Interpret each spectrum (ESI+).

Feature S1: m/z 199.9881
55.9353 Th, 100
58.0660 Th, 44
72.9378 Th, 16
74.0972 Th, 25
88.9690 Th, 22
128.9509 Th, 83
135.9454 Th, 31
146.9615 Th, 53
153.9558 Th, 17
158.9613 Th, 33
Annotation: Reads as inorganic or metal-containing ion. Retention time: 275 s.

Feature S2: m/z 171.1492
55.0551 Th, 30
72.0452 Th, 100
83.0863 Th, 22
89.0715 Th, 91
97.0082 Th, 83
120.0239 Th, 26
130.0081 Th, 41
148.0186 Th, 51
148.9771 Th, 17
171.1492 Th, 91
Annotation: Likely formula C9H18N2O ([M+H]+, ion C9H19N2O+). Retention time: 279 s.
Peak formulas, by exact mass: 171.1492 = C9H19N2O+ precursor | 89.0715 = C3H9N2O+ loss of C6H10 | 83.0863 = C6H11+ loss of C3H8N2O | 72.0452 = C3H6NO+ loss of C6H13N | 55.0551 = C4H7+
Ranked candidates for C9H18N2O [M+H]+: 3-Cyclohexyl-1,1-dimethylurea, CN(C)C(=O)NC1CCCCC1 42% | not listed 58%

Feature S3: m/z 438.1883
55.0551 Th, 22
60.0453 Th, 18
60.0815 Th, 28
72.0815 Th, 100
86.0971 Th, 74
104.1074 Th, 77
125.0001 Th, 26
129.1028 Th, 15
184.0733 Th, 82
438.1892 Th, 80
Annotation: Small ions: 129.1028 C6H13N2O+, 104.1074 C5H14NO+, 86.0971 C5H12N+, 72.0815 C4H10N+, 60.0815 C3H10N+, 60.0453 C2H6NO+, 55.0551 C4H7+. Often a marker: 104.1074 (choline); isomers are possible. Ranked ion formulas (unconfirmed): C21H24N7O4+ (94% of fragment height). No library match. Retention time: 278 s.

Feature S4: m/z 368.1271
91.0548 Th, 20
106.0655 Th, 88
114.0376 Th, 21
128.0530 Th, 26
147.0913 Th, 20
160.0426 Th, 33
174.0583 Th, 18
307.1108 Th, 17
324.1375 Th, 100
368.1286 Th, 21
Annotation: Likely formula C16H21N3O5S ([M+H]+, ion C16H22N3O5S+). Retention time: 277 s.
Peak formulas, by exact mass: 368.1286 = C16H22N3O5S+ precursor | 174.0583 = C7H12NO2S+ | 160.0426 = C6H10NO2S+ | 147.0913 = C9H11N2+ | 128.0530 = C6H10NS+ | 114.0376 = C5H8NS+ | 106.0655 = C7H8N+ | 91.0548 = C7H7+
Ranked candidates for C16H21N3O5S [M+H]+: CC1(C)SC(C(NC(=O)C(N)c2ccccc2)C(=O)O)NC1C(=O)O 45% | CC(C)(S)C(N=CC(NC(=O)C(N)c1ccccc1)C(=O)O)C(=O)O (in silico) 4% | not listed 51%

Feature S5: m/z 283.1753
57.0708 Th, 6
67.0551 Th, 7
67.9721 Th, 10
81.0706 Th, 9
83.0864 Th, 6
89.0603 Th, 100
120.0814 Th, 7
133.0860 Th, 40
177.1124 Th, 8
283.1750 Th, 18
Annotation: Likely Hexaethylene glycol, OCCOCCOCCOCCOCCOCCO (C12H26O7, [M+H]+). Retention time: 282 s.
Peak formulas, by exact mass: 283.1750 = C12H27O7+ precursor | 177.1124 = C8H17O4+ (piece *CCOCCOCCOCCO) | 133.0860 = C6H13O3+ (piece *CCOCCOCCO) | 89.0603 = C4H9O2+ (piece *CCOCCO) | 83.0864 = C6H11+ | 81.0706 = C6H9+ | 67.0551 = C5H7+ | 57.0708 = C4H9+
Ranked candidates for C12H26O7 [M+H]+: Hexaethylene glycol, OCCOCCOCCOCCOCCOCCO 89% | not listed 11%

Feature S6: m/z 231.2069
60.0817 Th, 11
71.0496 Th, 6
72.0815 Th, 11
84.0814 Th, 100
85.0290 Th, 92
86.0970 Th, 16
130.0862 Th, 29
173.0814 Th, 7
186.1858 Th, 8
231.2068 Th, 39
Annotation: Tentative composition C12H27N2O2+. This spectrum alone may not be enough to confirm it. Retention time: 275 s.
Peak formulas, by exact mass: 231.2068 = C12H27N2O2+ precursor | 186.1858 = C11H24NO+ loss of CH3NO | 130.0862 = C6H12NO2+ | 86.0970 = C5H12N+ | 85.0290 = C4H5O2+ | 84.0814 = C5H10N+ | 72.0815 = C4H10N+ | 71.0496 = C4H7O+ | 60.0817 = C3H10N+
Ranked candidates for C12H26N2O2 [M+H]+: 2-amino-6-(dipropylamino)hexanoic acid, CCCN(CCC)CCCCC(N)C(=O)O 15% | 2-amino-6-(hexylamino)hexanoic acid, CCCCCCNCCCCC(N)C(=O)O 14% | not listed 71%

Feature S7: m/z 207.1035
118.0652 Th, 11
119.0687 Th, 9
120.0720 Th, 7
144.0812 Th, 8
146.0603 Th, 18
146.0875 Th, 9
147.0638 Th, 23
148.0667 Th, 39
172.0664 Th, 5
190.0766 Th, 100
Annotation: The ion is C11H13N2O2+. The selected precursor is its M+2 isotope peak. Retention time: 278 s.

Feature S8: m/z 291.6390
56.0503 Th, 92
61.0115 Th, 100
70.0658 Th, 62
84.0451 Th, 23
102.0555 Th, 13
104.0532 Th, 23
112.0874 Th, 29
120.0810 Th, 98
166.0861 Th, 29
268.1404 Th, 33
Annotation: Small ions: 84.0451 C4H6NO+, 70.0658 C4H8N+, 56.0503 C3H6N+. Often a marker: 84.0451 (glutamate or glutamine fragment), 70.0658 (proline immonium); isomers are possible. No confident formula. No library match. Retention time: 283 s.

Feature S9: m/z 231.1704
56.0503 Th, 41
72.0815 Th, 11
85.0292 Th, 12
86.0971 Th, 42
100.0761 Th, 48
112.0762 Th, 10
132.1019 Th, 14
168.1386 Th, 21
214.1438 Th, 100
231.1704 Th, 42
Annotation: [M+H]+ of C11H22N2O3; a weak lead is 2-(5-aminopentanoylamino)-4-methylpentanoic acid, CC(C)CC(NC(=O)CCCCN)C(=O)O or something close to it. Likely class: Carboxylic acids and derivatives. Retention time: 281 s.
Peak formulas, by exact mass: 231.1704 = C11H23N2O3+ precursor | 214.1438 = C11H20NO3+ loss of NH3 | 168.1386 = C10H18NO+ loss of CH5NO2 | 132.1019 = C6H14NO2+ loss of C5H9NO | 112.0762 = C6H10NO+ | 100.0761 = C5H10NO+ | 86.0971 = C5H12N+ | 85.0292 = C4H5O2+ | 72.0815 = C4H10N+ | 56.0503 = C3H6N+
Ranked candidates for C11H22N2O3 [M+H]+: 2-(5-aminopentanoylamino)-4-methylpentanoic acid, CC(C)CC(NC(=O)CCCCN)C(=O)O 56% | not listed 44%

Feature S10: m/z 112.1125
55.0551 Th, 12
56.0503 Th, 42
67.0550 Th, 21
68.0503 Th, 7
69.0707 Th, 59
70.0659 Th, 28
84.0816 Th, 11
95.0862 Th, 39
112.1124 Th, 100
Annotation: Likely formula C7H13N ([M+H]+, ion C7H14N+). Retention time: 281 s.
Peak formulas, by exact mass: 112.1124 = C7H14N+ precursor | 95.0862 = C7H11+ loss of NH3 | 84.0816 = C5H10N+ loss of C2H4 | 70.0659 = C4H8N+ loss of C3H6 | 69.0707 = C5H9+ loss of C2H5N | 68.0503 = C4H6N+ loss of C3H8 | 67.0550 = C5H7+ loss of C2H7N | 56.0503 = C3H6N+ loss of C4H8 | 55.0551 = C4H7+ loss of C3H7N

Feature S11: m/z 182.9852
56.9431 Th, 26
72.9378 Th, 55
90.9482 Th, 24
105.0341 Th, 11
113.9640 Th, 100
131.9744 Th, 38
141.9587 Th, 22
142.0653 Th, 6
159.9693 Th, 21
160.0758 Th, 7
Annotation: Reads as inorganic or metal-containing ion. Retention time: 276 s.

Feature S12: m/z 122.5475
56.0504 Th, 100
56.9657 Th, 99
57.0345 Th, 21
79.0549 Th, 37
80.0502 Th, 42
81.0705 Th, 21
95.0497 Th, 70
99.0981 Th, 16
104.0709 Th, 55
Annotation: No confident formula. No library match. Retention time: 284 s.

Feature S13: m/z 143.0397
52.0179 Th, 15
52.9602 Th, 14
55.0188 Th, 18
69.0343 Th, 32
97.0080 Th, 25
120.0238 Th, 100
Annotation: Small ions: 69.0343 C4H5O+, 52.0179 C3H2N+. No confident formula. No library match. Retention time: 275 s.

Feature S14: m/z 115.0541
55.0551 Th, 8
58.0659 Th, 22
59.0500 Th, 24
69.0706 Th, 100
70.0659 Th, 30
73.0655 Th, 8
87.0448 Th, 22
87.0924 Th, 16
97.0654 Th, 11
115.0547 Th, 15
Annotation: No confident formula. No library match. Retention time: 277 s.

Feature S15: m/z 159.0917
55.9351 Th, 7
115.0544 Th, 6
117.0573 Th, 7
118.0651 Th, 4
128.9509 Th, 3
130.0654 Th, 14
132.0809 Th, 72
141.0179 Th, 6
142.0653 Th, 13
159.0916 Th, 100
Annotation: Likely formula C10H10N2 ([M+H]+, ion C10H11N2+). Retention time: 277 s.
Peak formulas, by exact mass: 159.0916 = C10H11N2+ precursor | 142.0653 = C10H8N+ loss of NH3 | 132.0809 = C9H10N+ loss of HCN | 130.0654 = C9H8N+ loss of CH3N | 118.0651 = C8H8N+ loss of C2H3N | 117.0573 = C8H7N+• | 115.0544 = C9H7+ loss of CH4N2
Ranked candidates for C10H10N2 [M+H]+: 1,2,3,4-tetrahydropyrrolo[2,3-b]indole, c1ccc2c3c([nH]c2c1)NCC3 15% | not listed 85%

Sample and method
Mass spectrometer: Q Exactive
Sample metadata: run type: pooled QC
Dataset: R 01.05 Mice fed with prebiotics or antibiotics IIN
